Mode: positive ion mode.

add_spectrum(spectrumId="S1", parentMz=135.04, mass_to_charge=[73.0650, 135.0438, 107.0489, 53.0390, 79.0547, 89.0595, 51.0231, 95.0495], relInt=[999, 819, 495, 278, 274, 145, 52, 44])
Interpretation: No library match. No confident formula. Small ions: 51.0231 C4H3+. Eluted at 266 s.

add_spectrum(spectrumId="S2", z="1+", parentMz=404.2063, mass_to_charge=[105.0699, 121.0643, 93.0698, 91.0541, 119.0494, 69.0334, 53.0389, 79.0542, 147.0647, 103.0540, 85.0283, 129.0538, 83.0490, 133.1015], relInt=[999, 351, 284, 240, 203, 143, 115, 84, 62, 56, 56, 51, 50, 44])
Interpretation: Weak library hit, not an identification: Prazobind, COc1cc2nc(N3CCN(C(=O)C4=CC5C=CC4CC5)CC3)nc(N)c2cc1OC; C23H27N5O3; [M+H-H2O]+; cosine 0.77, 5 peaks. No confident formula. Small ions: 121.0643 C8H9O+, 105.0699 C8H9+, 103.0540 C8H7+, 93.0698 C7H9+, 91.0541 C7H7+, 85.0283 C4H5O2+, 79.0542 C6H7+, 69.0334 C4H5O+, 53.0389 C4H5+. Eluted at 259 s.

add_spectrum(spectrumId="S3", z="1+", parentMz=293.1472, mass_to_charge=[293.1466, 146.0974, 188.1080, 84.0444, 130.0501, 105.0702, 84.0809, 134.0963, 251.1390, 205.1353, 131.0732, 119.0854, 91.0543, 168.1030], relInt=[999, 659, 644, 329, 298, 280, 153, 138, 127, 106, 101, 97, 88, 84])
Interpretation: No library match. No confident formula. Small ions: 134.0963 C9H12N+, 130.0501 C5H8NO3+, 119.0854 C9H11+, 105.0702 C8H9+, 91.0543 C7H7+, 84.0809 C5H10N+, 84.0444 C4H6NO+. Eluted at 266 s.

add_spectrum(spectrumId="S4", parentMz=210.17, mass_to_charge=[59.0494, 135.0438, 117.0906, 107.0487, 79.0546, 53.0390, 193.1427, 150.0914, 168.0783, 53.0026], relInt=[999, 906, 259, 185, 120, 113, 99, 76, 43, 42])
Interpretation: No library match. No confident formula. Eluted at 264 s.

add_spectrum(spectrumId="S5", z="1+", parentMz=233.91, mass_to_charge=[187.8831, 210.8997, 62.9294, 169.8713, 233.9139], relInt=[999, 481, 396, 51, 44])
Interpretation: Reads as inorganic or metal-containing ion. Eluted at 267 s.

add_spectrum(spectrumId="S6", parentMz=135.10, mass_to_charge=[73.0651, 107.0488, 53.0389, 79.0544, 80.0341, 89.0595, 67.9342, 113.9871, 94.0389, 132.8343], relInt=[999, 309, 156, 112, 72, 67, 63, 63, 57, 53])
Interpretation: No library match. No confident formula. Small ions: 89.0595 C4H9O2+, 73.0651 C4H9O+. Eluted at 263 s.

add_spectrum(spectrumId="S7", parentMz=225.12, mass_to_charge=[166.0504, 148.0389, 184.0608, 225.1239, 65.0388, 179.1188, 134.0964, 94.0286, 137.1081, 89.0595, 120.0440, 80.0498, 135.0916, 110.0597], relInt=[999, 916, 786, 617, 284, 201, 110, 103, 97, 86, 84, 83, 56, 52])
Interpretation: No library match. No confident formula. Small ions: 89.0595 C4H9O2+. Eluted at 265 s.

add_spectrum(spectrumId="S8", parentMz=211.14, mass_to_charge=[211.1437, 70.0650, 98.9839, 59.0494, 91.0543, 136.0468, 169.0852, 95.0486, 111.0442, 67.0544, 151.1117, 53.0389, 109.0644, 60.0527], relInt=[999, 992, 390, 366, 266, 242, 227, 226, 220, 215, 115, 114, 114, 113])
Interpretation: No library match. No confident formula. Small ions: 70.0650 C4H8N+, 59.0494 C3H7O+. Eluted at 263 s.

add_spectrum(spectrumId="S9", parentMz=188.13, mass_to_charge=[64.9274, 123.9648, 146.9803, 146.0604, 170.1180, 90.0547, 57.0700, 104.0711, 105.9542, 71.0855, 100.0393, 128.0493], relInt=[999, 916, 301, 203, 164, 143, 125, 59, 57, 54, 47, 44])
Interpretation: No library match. No confident formula. Small ions: 170.1180 C9H16NO2+, 104.0711 C4H10NO2+, 71.0855 C5H11+, 57.0700 C4H9+. Eluted at 263 s.

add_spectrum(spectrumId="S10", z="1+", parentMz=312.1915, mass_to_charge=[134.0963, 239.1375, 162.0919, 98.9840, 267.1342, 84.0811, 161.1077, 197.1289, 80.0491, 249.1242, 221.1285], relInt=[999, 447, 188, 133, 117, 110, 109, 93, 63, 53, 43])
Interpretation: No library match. No confident formula. Small ions: 161.1077 C10H13N2+, 134.0963 C9H12N+, 84.0811 C5H10N+, 80.0491 C5H6N+. Eluted at 260 s.

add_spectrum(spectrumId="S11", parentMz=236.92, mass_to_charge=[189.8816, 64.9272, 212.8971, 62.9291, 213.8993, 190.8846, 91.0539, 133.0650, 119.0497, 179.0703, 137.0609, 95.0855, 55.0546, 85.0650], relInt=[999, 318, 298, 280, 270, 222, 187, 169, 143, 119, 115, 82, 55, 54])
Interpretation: Reads as inorganic or metal-containing ion. Eluted at 263 s.

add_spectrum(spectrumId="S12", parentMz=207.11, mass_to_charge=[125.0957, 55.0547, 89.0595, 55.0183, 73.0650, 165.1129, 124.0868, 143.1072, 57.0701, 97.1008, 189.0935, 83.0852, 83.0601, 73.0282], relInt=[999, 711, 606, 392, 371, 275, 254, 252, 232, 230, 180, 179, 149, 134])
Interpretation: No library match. No confident formula. Small ions: 143.1072 C8H15O2+, 125.0957 C8H13O+, 97.1008 C7H13+, 89.0595 C4H9O2+, 83.0852 C6H11+, 83.0601 C4H7N2+, 73.0650 C4H9O+, 73.0282 C3H5O2+, 57.0701 C4H9+, 55.0547 C4H7+, 55.0183 C3H3O+. Eluted at 261 s.

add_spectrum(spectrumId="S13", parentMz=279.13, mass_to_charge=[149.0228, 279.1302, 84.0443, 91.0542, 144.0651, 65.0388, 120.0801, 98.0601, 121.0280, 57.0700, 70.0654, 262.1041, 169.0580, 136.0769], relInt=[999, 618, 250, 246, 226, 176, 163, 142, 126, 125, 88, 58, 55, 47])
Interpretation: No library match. No confident formula. Small ions: 144.0651 C6H10NO3+, 98.0601 C5H8NO+, 91.0542 C7H7+, 84.0443 C4H6NO+, 70.0654 C4H8N+, 65.0388 C5H5+, 57.0700 C4H9+. Eluted at 267 s.

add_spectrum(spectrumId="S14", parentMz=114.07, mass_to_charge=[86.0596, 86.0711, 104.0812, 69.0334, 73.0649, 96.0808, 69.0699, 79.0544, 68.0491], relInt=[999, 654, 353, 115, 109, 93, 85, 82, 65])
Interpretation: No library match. No confident formula. Eluted at 267 s.

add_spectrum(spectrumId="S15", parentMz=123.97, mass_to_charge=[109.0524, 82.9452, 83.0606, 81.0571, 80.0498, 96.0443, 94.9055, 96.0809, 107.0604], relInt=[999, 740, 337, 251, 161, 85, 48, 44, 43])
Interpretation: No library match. No confident formula. Eluted at 260 s.

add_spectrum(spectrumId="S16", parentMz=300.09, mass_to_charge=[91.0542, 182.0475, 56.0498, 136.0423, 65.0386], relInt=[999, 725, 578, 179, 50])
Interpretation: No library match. No confident formula. Small ions: 91.0542 C7H7+, 56.0498 C3H6N+. Eluted at 262 s.

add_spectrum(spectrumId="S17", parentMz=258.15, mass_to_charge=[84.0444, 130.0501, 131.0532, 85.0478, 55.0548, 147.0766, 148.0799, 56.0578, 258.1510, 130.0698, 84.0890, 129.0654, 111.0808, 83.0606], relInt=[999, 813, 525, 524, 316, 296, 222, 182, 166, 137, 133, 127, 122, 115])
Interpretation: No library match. No confident formula. Small ions: 111.0808 C7H11O+, 84.0444 C4H6NO+, 83.0606 C4H7N2+, 55.0548 C4H7+. Eluted at 266 s.

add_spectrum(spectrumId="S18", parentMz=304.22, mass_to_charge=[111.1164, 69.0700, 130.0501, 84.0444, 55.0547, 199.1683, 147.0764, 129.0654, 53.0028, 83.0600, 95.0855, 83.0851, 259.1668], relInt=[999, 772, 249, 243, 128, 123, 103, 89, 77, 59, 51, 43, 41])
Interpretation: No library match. No confident formula. Small ions: 95.0855 C7H11+, 84.0444 C4H6NO+, 83.0600 C4H7N2+, 69.0700 C5H9+, 55.0547 C4H7+. Eluted at 266 s.

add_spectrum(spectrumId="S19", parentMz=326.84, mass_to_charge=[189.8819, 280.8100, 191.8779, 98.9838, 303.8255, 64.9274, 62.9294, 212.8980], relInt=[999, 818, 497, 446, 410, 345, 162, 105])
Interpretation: Reads as inorganic or metal-containing ion. Eluted at 260 s.

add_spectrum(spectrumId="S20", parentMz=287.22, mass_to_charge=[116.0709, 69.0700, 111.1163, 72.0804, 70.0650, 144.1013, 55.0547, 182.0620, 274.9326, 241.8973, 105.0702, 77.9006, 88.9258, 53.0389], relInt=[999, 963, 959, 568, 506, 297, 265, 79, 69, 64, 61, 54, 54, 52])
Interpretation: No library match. No confident formula. Small ions: 111.1163 C8H15+, 72.0804 C4H10N+, 70.0650 C4H8N+, 69.0700 C5H9+, 55.0547 C4H7+, 53.0389 C4H5+. Eluted at 265 s.

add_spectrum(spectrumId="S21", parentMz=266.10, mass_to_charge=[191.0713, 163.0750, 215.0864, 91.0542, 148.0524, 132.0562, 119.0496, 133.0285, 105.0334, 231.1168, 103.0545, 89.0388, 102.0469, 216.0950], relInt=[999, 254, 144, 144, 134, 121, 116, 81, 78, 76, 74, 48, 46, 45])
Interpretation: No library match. No confident formula. Small ions: 103.0545 C8H7+, 91.0542 C7H7+. Eluted at 263 s.

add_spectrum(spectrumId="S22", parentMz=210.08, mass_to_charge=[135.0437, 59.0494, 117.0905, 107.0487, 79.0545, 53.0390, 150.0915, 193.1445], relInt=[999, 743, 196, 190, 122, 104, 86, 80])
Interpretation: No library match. No confident formula. Small ions: 79.0545 C6H7+, 59.0494 C3H7O+, 53.0390 C4H5+. Eluted at 265 s.

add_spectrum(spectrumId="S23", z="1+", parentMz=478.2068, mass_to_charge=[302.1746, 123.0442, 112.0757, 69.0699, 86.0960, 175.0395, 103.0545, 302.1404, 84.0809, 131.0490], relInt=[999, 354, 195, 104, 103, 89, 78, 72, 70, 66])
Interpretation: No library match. No confident formula. Small ions: 123.0442 C7H7O2+, 112.0757 C6H10NO+, 103.0545 C8H7+, 86.0960 C5H12N+, 84.0809 C5H10N+, 69.0699 C5H9+. Eluted at 262 s.

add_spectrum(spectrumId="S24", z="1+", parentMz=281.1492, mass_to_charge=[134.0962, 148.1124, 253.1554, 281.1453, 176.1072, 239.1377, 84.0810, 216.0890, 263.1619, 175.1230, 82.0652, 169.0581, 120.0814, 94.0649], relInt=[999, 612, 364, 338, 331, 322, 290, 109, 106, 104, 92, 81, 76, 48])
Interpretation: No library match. No confident formula. Small ions: 148.1124 C10H14N+, 134.0962 C9H12N+, 84.0810 C5H10N+, 82.0652 C5H8N+. Eluted at 264 s.

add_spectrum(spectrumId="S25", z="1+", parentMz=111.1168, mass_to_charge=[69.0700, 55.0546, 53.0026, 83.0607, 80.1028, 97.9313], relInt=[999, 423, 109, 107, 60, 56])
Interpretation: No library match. No confident formula. Small ions: 69.0700 C5H9+, 55.0546 C4H7+. Eluted at 260 s.

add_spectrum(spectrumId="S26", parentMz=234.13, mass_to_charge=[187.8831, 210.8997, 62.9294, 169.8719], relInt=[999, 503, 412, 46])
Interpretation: Reads as inorganic or metal-containing ion. Eluted at 263 s.

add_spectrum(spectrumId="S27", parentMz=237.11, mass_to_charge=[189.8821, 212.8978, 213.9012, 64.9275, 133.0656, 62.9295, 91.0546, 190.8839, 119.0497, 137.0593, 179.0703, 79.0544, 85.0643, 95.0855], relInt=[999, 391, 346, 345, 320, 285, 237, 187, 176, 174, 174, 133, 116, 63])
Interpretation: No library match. No confident formula. Small ions: 95.0855 C7H11+, 79.0544 C6H7+. Eluted at 262 s.

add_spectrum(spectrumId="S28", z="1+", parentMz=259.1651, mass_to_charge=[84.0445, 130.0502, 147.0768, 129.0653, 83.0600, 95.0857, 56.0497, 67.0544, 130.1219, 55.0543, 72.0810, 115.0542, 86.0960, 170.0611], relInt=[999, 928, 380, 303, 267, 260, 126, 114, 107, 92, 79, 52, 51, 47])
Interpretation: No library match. No confident formula. Small ions: 147.0768 C5H11N2O3+, 130.0502 C5H8NO3+, 95.0857 C7H11+, 86.0960 C5H12N+, 84.0445 C4H6NO+, 83.0600 C4H7N2+, 72.0810 C4H10N+, 67.0544 C5H7+, 56.0497 C3H6N+, 55.0543 C4H7+. Eluted at 259 s.

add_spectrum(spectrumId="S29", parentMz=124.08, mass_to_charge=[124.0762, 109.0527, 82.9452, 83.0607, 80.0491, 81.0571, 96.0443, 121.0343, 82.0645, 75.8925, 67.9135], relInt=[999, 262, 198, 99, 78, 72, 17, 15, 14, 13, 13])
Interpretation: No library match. No confident formula. Eluted at 260 s.

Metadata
Organism or sample type: Homo sapiens
MS platform: Q Exactive
Study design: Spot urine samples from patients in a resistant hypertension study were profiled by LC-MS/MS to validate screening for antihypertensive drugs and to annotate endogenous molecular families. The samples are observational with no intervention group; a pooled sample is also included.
Sample: smoking: ExSmoker; material: urine; clinical group: resistant hypertension patients; extract: chloroform/methanol/water (1:3:1); method: pHILIC, Q Exactive, positive mode MS/MS
Title: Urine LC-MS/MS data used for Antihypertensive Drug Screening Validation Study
